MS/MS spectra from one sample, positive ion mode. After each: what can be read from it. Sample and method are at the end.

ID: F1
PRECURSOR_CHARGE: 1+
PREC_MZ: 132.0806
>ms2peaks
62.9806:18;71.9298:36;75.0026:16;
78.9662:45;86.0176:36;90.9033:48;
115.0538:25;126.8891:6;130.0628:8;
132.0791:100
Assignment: Neutral losses: NH3 to 115.0538. Small ions: 115.0538 C9H7+. Retention 450 s.

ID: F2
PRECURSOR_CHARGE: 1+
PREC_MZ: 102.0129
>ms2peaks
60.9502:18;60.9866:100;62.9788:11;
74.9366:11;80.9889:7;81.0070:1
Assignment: Reads as inorganic or metal-containing ion. This scan alone may not settle the call. Retention 451 s.

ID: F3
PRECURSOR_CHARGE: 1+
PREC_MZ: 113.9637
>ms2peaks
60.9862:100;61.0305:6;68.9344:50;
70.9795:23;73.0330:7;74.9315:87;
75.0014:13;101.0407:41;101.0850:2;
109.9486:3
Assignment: Reads as inorganic or metal-containing ion. Retention 453 s.

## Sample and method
Sample origin: Homo sapiens
Mass spectrometer: 6540 Q-TOF LC/MS
Material: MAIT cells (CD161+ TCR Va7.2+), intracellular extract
Time: 16 h
Treatment: IL-12/IL-18 plus anti-CD3/CD28
Title: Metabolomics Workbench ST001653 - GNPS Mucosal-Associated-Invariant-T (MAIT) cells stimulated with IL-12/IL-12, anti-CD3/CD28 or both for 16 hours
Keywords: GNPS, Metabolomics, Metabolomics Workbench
